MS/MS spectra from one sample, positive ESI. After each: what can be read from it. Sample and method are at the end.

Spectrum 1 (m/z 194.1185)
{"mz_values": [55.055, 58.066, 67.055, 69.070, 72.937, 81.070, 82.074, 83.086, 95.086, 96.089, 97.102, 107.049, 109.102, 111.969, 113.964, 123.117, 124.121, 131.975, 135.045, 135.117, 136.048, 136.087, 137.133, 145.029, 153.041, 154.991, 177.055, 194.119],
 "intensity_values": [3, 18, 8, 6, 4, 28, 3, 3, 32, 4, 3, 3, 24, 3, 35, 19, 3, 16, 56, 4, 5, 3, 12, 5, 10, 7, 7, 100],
 "label": ["C4H7+ (loss of C7H9NO2)", "C3H8N+ (loss of C8H8O2)", "C5H7+ (loss of C6H9NO2)", "C5H9+ (loss of C6H7NO2)", "", "C6H9+ (loss of C5H7NO2)", "", "C6H11+ (loss of C5H5NO2)", "C7H11+ (loss of C4H5NO2)", "", "C7H13+ (loss of C4H3NO2)", "C7H7O+ (loss of C4H9NO)", "C8H13+ (loss of C3H3NO2)", "", "", "C9H15+ (loss of C2HNO2)", "", "", "C8H7O2+ (loss of C3H9N)", "C10H15+ (loss of CHNO2)", "", "", "", "", "", "", "", "C11H16NO2+ (precursor)"]}
Assignment: Best ion formula, uncertain: C11H16NO2+. Estimated probability 0.57. It comes off at 5.3 min.

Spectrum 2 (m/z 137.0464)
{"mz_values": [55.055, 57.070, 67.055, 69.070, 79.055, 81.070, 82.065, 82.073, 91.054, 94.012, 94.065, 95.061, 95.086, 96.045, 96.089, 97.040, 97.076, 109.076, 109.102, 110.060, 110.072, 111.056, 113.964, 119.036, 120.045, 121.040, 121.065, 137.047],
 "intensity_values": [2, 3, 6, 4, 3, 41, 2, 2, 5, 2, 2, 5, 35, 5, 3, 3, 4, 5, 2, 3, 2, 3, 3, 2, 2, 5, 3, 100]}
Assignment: Best ion formula, uncertain: C5H5N4O+. This scan alone may not settle the call. It comes off at 5.3 min.

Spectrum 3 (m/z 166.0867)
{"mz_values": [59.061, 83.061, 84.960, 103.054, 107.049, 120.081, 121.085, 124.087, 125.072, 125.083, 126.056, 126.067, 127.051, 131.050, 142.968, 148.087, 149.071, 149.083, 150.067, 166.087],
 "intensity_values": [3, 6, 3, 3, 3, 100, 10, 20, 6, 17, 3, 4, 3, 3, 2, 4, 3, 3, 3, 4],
 "label": ["", "", "", "", "", "C8H10N+ phenylalanine immonium", "", "", "", "", "", "", "", "", "", "", "", "", "", "C9H12NO2+ (precursor)"]}
Assignment: [M+H]+ of C9H11NO2, probably Phenylalanine, NC(Cc1ccccc1)C(=O)O. Class: Carboxylic acids and derivatives. Estimated probability 0.88. It comes off at 5.3 min.
Candidates for C9H11NO2 [M+H]+, with the chance of each: Phenylalanine, NC(Cc1ccccc1)C(=O)O (0.88) | other (0.12)

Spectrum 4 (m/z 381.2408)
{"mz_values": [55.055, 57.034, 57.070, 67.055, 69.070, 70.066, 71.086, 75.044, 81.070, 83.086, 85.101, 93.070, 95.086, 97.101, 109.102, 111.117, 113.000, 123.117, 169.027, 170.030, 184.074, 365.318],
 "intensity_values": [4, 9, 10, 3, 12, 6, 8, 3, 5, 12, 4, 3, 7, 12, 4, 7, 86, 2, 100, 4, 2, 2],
 "label": ["C4H7+", "C3H5O+", "C4H9+", "", "C5H9+", "", "C5H11+", "", "C6H9+", "C6H11+", "C6H13+", "", "C7H11+", "C7H13+", "", "C8H15+", "CH6O4P+", "", "C4H10O5P+", "", "", ""]}
Assignment: Best ion formula, uncertain: C18H38O6P+. Another ion of the same compound would help confirm this. Estimated probability 0.80. It comes off at 5.3 min.

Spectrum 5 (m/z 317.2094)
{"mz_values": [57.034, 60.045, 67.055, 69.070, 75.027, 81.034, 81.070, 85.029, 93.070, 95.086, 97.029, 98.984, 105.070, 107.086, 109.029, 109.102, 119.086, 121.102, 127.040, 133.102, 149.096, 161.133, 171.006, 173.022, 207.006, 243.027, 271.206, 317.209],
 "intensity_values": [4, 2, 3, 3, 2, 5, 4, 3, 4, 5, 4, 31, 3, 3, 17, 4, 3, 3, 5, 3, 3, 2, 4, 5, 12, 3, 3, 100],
 "label": ["C3H5O+", "", "C5H7+", "C5H9+", "", "C5H5O+", "C6H9+", "C4H5O2+", "C7H9+", "C7H11+", "C5H5O2+", "", "C8H9+", "C8H11+", "C6H5O2+", "C8H13+", "C9H11+ (loss of C9H19NaO3)", "C9H13+ (loss of C9H17NaO3)", "C6H7O3+ (loss of C12H23Na)", "C10H13+ (loss of C8H17NaO3)", "C10H13O+ (loss of C8H17NaO2)", "C12H17+ (loss of C6H13NaO3)", "", "", "", "", "", "C18H30NaO3+ (precursor)"]}
Assignment: C18H30NaO3+; most likely C18H30O3 as [M+Na]+. No structure assigned. Estimated probability 0.78. It comes off at 5.3 min.

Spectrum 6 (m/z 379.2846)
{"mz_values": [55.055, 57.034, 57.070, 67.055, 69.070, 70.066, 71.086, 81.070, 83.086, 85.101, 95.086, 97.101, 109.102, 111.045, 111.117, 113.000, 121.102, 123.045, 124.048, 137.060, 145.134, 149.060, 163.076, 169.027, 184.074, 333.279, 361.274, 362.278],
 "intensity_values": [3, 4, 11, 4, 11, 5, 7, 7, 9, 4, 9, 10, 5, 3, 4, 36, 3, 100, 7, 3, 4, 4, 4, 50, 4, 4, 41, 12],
 "label": ["", "C3H5O+", "C4H9+", "", "C5H9+", "", "C5H11+", "C6H9+", "C6H11+", "C6H13+", "C7H11+", "C7H13+", "C8H13+", "", "C8H15+", "", "", "C7H7O2+", "", "", "", "", "", "", "", "C22H37O2+ (loss of CH2O2)", "C23H37O3+ (loss of H2O)", ""]}
Assignment: C23H39O4+; most likely C23H38O4 as [M+H]+. No structure assigned. Estimated probability 0.86. It comes off at 5.4 min.

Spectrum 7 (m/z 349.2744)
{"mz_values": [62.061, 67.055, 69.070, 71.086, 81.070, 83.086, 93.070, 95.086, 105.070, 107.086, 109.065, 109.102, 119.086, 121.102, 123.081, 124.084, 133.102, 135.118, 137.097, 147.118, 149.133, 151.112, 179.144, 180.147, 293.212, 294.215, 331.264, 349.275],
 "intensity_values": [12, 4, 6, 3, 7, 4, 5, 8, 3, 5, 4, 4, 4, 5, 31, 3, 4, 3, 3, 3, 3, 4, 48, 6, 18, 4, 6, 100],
 "label": ["", "C5H7+", "C5H9+", "C5H11+", "C6H9+", "C6H11+", "C7H9+", "C7H11+", "C8H9+", "C8H11+", "C7H9O+", "C8H13+", "C9H11+", "C9H13+", "C8H11O+", "", "C10H13+", "C10H15+", "C9H13O+", "C11H15+", "C11H17+", "C10H15O+ (loss of C12H22O2)", "C12H19O+ (loss of C10H18O2)", "", "C18H29O3+ (loss of C4H8)", "", "C22H35O2+ (loss of H2O)", "C22H37O3+ (precursor)"]}
Assignment: [M+H]+ of C22H36O3; a weak lead is 12,15-Epoxy-13,14-dimethyleicosa-10,12,14-trienoic acid, CCCCCc1oc(C=CCCCCCCCCC(=O)O)c(C)c1C or something close to it. Estimated probability 0.63. It comes off at 5.4 min.
Candidates for C22H36O3 [M+H]+, with the chance of each: 12,15-Epoxy-13,14-dimethyleicosa-10,12,14-trienoic acid, CCCCCc1oc(C=CCCCCCCCCC(=O)O)c(C)c1C (0.63) | CCC=CC(CC)CC(=CC1(CC)CC2(CC)OC(=O)CC2O1)CC (0.05) | other (0.32)

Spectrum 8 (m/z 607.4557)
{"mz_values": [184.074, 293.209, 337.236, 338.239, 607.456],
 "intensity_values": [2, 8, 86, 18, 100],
 "label": ["", "C16H30NaO3+", "C18H34NaO4+", "", "C34H64NaO7+ (precursor)"]}
Assignment: Best ion formula, uncertain: C34H64NaO7+. It comes off at 5.4 min.

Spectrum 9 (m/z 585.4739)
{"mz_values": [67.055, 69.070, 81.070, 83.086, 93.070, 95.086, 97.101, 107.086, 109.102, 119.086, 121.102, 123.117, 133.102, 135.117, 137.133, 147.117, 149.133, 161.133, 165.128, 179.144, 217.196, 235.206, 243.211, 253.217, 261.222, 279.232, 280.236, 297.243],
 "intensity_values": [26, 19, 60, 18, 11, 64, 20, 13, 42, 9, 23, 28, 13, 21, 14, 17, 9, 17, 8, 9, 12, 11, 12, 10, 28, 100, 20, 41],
 "label": ["C5H7+", "C5H9+", "C6H9+", "C6H11+", "C7H9+", "C7H11+", "C7H13+", "C8H11+", "C8H13+", "C9H11+", "C9H13+", "C9H15+", "C10H13+", "C10H15+", "C10H17+", "C11H15+", "C11H17+", "C12H17+", "C11H17O+", "C12H19O+", "C16H25+", "C16H27O+", "C18H27+", "C16H29O2+", "C18H29O+", "C18H31O2+", "", "C18H33O3+"]}
Assignment: Best ion formula, uncertain: C34H65O7+. It comes off at 5.4 min.

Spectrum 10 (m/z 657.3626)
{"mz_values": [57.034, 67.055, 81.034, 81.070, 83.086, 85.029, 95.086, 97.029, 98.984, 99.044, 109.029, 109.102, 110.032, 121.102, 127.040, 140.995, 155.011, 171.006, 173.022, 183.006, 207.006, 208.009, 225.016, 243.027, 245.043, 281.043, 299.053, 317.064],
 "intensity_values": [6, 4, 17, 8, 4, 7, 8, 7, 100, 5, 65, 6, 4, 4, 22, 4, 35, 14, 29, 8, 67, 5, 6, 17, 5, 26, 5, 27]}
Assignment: By mass alone: 127.040 C6H7O3+, 109.102 C8H13+, 109.029 C6H5O2+, 97.029 C5H5O2+, 95.086 C7H11+, 85.029 C4H5O2+, 81.070 C6H9+, 81.034 C5H5O+, 57.034 C3H5O+. Ranked ion formulas (unconfirmed): C30H58O13P+ (score 0.31, explains 100%); C35H54NaO10+ (score 0.10, explains 100%). It comes off at 5.3 min.

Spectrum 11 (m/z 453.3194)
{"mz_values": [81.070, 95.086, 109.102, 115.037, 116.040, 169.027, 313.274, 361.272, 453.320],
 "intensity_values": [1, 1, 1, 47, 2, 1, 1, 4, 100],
 "label": ["", "", "", "C3H8NaO3+", "", "", "", "C21H38NaO3+ (loss of C3H8O3)", "C24H46NaO6+ (precursor)"]}
Assignment: Best ion formula, uncertain: C24H46NaO6+. Estimated probability 0.78. It comes off at 5.3 min.

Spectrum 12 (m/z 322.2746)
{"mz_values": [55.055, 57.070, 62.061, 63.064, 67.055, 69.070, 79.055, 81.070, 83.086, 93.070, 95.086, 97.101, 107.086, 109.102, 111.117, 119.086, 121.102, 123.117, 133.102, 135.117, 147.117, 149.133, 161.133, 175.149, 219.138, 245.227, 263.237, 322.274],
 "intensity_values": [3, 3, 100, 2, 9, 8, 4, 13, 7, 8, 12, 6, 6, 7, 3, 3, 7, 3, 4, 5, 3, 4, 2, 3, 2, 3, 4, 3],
 "label": ["", "", "C2H8NO+", "", "C5H7+", "C5H9+", "", "C6H9+", "C6H11+", "C7H9+", "C7H11+", "C7H13+", "C8H11+", "C8H13+", "", "", "C9H13+", "", "C10H13+ (loss of C10H23NO2)", "C10H15+ (loss of C10H21NO2)", "", "", "", "", "", "", "", "C20H36NO2+ (precursor)"]}
Assignment: A weak lead: NAE 18:3, C20H35NO2, [M+H]+. Estimated probability 0.97. It comes off at 5.3 min.

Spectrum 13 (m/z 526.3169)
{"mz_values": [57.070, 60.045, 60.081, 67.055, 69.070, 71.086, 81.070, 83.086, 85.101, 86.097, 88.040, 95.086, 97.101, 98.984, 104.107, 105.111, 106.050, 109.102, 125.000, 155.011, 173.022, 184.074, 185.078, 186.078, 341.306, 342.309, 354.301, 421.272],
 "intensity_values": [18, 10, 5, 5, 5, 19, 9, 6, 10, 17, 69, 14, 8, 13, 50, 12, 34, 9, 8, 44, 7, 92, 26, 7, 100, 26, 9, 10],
 "label": ["C4H9+", "C2H6NO+", "C3H10N+", "C5H7+", "C5H9+", "C5H11+", "C6H9+", "C6H11+", "C6H13+", "C5H12N+", "C3H6NO2+", "C7H11+", "C7H13+", "H4O4P+", "C5H14NO+", "", "C3H8NO3+", "C8H13+", "C2H6O4P+", "C3H8O5P+", "C3H10O6P+", "C5H15NO4P+", "", "", "C21H41O3+ (loss of C3H8NO6P)", "", "C21H40NO3+ (loss of C3H9O6P)", "C21H42O6P+ (loss of C3H7NO3)"]}
Assignment: A weak lead: LPS 18:0, C24H48NO9P, [M+H]+. Estimated probability 0.91. It comes off at 5.3 min.

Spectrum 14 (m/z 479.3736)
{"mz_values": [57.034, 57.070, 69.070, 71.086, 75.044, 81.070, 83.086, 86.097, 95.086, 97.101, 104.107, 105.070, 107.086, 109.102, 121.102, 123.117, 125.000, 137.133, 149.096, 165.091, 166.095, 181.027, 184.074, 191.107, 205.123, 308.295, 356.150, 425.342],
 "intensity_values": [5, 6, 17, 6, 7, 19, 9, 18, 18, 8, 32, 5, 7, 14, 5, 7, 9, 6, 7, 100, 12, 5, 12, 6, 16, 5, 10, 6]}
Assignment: By mass alone: 149.096 C10H13O+, 137.133 C10H17+, 123.117 C9H15+, 121.102 C9H13+, 109.102 C8H13+, 107.086 C8H11+, 105.070 C8H9+, 104.107 C5H14NO+, 97.101 C7H13+, 95.086 C7H11+, 86.097 C5H12N+, 83.086 C6H11+, 81.070 C6H9+, 75.044 C3H7O2+, 71.086 C5H11+, 69.070 C5H9+, 57.070 C4H9+, 57.034 C3H5O+. It comes off at 5.3 min.

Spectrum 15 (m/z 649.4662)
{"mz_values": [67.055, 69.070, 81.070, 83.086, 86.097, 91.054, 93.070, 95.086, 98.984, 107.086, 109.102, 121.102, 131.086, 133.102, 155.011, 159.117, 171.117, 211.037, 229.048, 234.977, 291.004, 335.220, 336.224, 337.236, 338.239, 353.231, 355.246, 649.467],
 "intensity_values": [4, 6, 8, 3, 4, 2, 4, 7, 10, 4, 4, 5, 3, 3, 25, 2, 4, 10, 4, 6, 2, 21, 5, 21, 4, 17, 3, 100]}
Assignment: By mass alone: 171.117 C13H15+, 159.117 C12H15+, 133.102 C10H13+, 131.086 C10H11+, 121.102 C9H13+, 109.102 C8H13+, 107.086 C8H11+, 95.086 C7H11+, 93.070 C7H9+, 91.054 C7H7+, 86.097 C5H12N+, 83.086 C6H11+, 81.070 C6H9+, 69.070 C5H9+, 67.055 C5H7+. It comes off at 5.3 min.

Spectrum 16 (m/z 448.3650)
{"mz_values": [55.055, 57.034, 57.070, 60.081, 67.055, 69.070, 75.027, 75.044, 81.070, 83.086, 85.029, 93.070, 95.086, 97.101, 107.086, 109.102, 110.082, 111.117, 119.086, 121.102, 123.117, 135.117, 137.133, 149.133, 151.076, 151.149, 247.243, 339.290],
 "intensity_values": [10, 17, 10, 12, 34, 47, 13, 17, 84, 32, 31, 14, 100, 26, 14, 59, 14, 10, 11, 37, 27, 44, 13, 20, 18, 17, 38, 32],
 "label": ["C4H7+", "C3H5O+", "C4H9+", "", "C5H7+", "C5H9+", "", "C3H7O2+", "C6H9+", "C6H11+", "C4H5O2+", "C7H9+", "C7H11+", "C7H13+", "C8H11+", "C8H13+", "", "C8H15+", "C9H11+", "C9H13+", "C9H15+", "C10H15+", "C10H17+", "C11H17+", "C9H11O2+", "C11H19+", "", "C21H39O3+ (loss of C3H11NO3)"]}
Assignment: Best ion formula, uncertain: C24H50NO6+. Estimated probability 0.68. It comes off at 5.3 min.

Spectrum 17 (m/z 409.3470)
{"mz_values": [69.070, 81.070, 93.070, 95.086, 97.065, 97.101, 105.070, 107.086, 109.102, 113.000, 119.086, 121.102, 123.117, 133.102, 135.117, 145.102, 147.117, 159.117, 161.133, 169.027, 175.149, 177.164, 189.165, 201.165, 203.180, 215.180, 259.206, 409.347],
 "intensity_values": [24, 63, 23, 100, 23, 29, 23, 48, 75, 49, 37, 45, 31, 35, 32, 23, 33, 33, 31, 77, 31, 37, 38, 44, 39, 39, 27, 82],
 "label": ["C5H9+", "C6H9+", "C7H9+", "C7H11+", "C6H9O+", "C7H13+", "C8H9+", "C8H11+", "C8H13+", "", "C9H11+", "C9H13+", "C9H15+", "C10H13+", "C10H15+", "C11H13+", "C11H15+", "C12H15+", "C12H17+", "", "C13H19+", "C13H21+", "C14H21+", "C15H21+", "C15H23+", "C16H23+ (loss of C13H22O)", "C18H27O+ (loss of C11H18)", "C29H45O+ (precursor)"]}
Assignment: The ion is C29H45O+. This scan alone may not settle the call. Estimated probability 0.93. It comes off at 5.2 min.

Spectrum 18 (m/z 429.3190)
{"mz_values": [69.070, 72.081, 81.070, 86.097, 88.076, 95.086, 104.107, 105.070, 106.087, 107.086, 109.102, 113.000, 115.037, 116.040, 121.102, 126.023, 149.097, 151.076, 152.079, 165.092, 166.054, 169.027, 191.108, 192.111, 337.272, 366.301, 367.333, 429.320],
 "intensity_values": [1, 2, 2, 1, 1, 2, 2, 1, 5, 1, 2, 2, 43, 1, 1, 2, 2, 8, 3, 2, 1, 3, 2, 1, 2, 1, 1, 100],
 "label": ["", "", "C6H9+", "", "", "C7H11+", "", "", "", "", "C8H13+", "", "C3H8NaO3+", "", "", "", "C10H13O+", "C9H11O2+", "", "", "", "", "", "", "C19H38NaO3+ (loss of C3H8O3)", "", "", "C22H46NaO6+ (precursor)"]}
Assignment: C22H46NaO6+; most likely C22H46O6 as [M+Na]+. No structure assigned. This scan alone may not settle the call. Estimated probability 0.72. It comes off at 5.4 min.

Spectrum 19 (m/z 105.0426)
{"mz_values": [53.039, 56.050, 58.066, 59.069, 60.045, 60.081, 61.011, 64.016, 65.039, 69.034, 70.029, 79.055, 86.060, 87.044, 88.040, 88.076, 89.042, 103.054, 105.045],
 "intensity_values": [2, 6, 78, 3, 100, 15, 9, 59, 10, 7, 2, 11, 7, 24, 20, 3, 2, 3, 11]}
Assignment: The ion is C4H6N2Na+. Another ion of the same compound would help confirm this. Some main peaks are unassigned, so the spectrum may be mixed. It comes off at 5.3 min.

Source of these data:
Sample origin: Mus musculus
Mass spectrometer: Q-Exactive
Preparation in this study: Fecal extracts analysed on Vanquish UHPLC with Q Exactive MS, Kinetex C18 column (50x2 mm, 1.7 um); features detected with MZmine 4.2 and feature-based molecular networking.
Material: feces
Genotype: Apoe knockout
Data set: ApoEKO IHC mousegut
Accession: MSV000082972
